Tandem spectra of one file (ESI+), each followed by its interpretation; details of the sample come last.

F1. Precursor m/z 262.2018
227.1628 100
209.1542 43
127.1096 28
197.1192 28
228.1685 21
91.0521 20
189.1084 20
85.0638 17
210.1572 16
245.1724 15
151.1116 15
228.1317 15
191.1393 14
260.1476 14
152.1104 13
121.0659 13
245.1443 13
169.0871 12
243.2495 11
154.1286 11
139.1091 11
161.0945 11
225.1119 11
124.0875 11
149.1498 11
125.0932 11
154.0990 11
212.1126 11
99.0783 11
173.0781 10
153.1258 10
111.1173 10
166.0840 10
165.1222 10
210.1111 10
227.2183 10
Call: Ion formula probably C13H28NO4+. Some main peaks are unassigned, so the spectrum may be mixed. Eluted at 3.0 min.

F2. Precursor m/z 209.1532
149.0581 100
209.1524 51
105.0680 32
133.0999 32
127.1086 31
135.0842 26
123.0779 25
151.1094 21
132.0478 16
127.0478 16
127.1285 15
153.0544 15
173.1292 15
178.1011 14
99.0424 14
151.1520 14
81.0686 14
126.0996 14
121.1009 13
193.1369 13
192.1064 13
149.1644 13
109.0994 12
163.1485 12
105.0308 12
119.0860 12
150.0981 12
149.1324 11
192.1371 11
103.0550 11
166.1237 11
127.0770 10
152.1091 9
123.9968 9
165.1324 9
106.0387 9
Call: Ion formula probably C13H21O2+. Some main peaks are unassigned, so the spectrum may be mixed. Eluted at 3.0 min.

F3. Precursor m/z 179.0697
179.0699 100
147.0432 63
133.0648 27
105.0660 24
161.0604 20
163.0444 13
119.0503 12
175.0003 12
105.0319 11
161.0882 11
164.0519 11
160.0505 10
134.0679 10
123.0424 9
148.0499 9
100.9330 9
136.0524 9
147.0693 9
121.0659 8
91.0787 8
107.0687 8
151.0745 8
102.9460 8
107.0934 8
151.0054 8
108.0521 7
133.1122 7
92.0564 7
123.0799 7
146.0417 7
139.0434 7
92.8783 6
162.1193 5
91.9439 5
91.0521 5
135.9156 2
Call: Ion formula C10H11O3+; adduct and structure open. Eluted at 3.0 min.

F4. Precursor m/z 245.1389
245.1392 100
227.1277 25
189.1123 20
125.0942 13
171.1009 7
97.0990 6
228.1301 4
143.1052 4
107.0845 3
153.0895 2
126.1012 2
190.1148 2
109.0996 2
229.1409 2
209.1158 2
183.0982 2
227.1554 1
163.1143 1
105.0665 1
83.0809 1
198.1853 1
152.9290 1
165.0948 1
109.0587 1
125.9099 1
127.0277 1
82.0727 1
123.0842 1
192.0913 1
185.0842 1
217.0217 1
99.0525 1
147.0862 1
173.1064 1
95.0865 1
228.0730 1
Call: Neutral losses: H2O to 227.1277. By mass alone: 107.0845 C8H11+. Formula candidates: C13H17N4O+ (score 0.14, explains 51%). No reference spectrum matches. Eluted at 3.0 min.

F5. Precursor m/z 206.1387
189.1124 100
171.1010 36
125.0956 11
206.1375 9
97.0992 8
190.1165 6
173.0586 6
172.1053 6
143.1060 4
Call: Likely Azelaic acid, O=C(O)CCCCCCCC(=O)O (C9H16O4, [M+NH4]+). Likely class: Fatty Acyls. Eluted at 3.1 min.
Peaks: 125.0956 C8H13O+ (CH7NO3 lost); 143.1060 C8H15O2+ (*CCCCCCCC(=O)O); 171.1010 C9H15O3+ (H2O + NH3 lost); 189.1124 C9H17O4+ (NH3 lost); 206.1375 C9H20NO4+ (precursor)
Ranked candidates for C9H16O4 [M+NH4]+: Azelaic acid, O=C(O)CCCCCCCC(=O)O 84%; something else 16%

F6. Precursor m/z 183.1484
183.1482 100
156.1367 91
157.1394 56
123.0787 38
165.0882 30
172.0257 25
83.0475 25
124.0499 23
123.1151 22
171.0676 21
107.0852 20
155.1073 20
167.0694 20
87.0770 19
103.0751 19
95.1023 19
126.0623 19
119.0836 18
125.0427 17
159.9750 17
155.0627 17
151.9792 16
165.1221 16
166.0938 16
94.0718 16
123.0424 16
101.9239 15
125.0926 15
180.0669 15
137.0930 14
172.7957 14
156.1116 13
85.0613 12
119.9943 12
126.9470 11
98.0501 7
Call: Ion formula C10H19N2O+; adduct and structure open. This scan alone may not settle the call. Some main peaks are unassigned, so the spectrum may be mixed. Eluted at 3.2 min.

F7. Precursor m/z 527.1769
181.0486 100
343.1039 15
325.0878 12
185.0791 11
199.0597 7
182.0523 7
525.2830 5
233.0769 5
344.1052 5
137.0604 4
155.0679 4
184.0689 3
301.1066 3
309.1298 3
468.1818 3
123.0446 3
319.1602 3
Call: C24H31O13+; most likely C24H30O13 as [M+H]+. No structure assigned. This scan alone may not settle the call. Eluted at 3.3 min.
Peaks: 181.0486 C9H9O4+; 185.0791 C9H13O4+; 199.0597 C9H11O5+
Ranked candidates for C24H30O13 [M+H]+: COc1cc(C(=O)OCC2OC(Oc3cc(OC)c(OC)c(OC)c3)C(O)C(O)C2O)cc(OC)c1O 15%; something else 85%

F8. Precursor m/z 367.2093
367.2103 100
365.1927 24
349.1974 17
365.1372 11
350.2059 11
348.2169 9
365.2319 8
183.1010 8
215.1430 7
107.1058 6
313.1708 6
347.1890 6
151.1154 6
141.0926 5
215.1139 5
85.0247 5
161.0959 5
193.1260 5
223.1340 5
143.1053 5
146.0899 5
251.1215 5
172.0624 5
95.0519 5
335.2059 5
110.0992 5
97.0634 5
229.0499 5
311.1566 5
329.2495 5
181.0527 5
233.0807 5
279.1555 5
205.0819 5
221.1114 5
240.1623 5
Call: Ion formula probably C18H32NaO6+. Eluted at 3.3 min.

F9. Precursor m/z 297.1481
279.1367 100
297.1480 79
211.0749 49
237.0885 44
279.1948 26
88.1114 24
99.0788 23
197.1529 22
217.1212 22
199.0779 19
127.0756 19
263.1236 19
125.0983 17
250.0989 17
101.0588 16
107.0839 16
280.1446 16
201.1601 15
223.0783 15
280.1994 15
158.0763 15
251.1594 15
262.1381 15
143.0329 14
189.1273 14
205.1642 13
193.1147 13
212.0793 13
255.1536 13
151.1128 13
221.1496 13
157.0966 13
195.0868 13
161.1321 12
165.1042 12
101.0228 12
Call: Ion formula probably C19H21O3+. Some main peaks are unassigned, so the spectrum may be mixed. Eluted at 3.4 min.

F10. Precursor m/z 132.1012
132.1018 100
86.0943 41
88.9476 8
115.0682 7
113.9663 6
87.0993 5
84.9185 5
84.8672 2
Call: Ion formula probably C6H14NO2+. This scan alone may not settle the call. Eluted at 3.4 min.

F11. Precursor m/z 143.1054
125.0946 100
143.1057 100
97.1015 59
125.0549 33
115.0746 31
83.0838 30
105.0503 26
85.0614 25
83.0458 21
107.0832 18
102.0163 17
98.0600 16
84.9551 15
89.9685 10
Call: Neutral losses: H2O to 125.0946, C2H4 to 115.0746, 2 H2O to 107.0832, C2H4O2 to 83.0838. By mass alone: 98.0600 C5H8NO+, 97.1015 C7H13+. No confident formula. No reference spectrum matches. Eluted at 3.4 min.

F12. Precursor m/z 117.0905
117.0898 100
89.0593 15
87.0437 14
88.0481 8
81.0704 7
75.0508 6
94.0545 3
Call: C6H13O2+; most likely C6H12O2 as [M+H]+. No structure assigned. Likely class: Fatty Acyls. This scan alone may not settle the call. Eluted at 3.4 min.
Peaks: 81.0704 C6H9+ (2 H2O lost); 87.0437 C4H7O2+ (C2H6 lost); 89.0593 C4H9O2+ (C2H4 lost); 117.0898 C6H13O2+ (precursor)
Ranked candidates for C6H12O2 [M+H]+: hexanoate, CCCCCC(=O)O 33%; 4-Methylvaleric acid, CC(C)CCC(=O)O 6%; 2-Methylvaleric Acid, CCCC(C)C(=O)O 4%; 2,2-dimethylbutyric acid, CCC(C)(C)C(=O)O 3%; 2-ethylbutyric acid, CCC(CC)C(=O)O 3%; something else 51%

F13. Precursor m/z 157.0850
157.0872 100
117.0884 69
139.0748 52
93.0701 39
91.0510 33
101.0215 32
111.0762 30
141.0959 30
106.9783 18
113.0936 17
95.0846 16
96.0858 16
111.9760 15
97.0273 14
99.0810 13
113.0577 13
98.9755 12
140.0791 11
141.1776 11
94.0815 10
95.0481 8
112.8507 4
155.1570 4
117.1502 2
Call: Neutral losses: H2O to 139.0748, CO2 to 113.0936, C4H8 to 101.0215. By mass alone: 99.0810 C6H11O+, 95.0846 C7H11+, 93.0701 C7H9+. No confident formula. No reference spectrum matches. Eluted at 3.4 min.

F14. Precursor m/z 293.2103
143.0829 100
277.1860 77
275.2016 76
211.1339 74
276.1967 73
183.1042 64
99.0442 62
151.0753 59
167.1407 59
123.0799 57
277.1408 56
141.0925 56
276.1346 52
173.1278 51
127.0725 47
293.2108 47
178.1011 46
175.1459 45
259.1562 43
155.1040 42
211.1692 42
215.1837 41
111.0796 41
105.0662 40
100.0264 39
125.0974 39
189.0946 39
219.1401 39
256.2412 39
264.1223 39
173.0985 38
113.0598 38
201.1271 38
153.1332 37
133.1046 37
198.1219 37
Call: Ion formula probably C18H29O3+. This scan alone may not settle the call. Some main peaks are unassigned, so the spectrum may be mixed. Eluted at 3.5 min.

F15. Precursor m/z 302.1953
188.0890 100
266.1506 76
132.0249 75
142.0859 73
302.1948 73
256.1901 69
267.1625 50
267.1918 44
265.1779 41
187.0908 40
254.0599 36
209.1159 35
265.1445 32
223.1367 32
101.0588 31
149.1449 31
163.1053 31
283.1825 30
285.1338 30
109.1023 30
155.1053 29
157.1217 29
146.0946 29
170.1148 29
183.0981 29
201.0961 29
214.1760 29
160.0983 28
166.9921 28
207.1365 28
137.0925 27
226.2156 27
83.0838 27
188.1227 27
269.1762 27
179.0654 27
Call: Ion formula C15H28NO5+; adduct and structure open. This scan alone may not settle the call. Eluted at 3.5 min.

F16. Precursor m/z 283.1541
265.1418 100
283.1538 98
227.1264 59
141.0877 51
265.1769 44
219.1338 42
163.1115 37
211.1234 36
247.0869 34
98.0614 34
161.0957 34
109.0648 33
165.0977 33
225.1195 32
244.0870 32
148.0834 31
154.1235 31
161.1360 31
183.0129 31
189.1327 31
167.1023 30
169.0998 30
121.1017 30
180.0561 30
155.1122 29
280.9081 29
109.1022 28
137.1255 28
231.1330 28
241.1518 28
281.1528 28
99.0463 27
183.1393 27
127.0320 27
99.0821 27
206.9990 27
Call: C15H23O5+; most likely C15H22O5 as [M+H]+. No structure assigned. Some main peaks are unassigned, so the spectrum may be mixed. Eluted at 3.5 min.

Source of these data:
Organism or sample type: Homo sapiens
MS platform: maXis
Preparation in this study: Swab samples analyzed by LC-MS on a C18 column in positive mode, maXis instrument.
Sample metadata: method: C18 column, positive mode, maXis; material: skin swab, navel
Data set: Surferbiome London
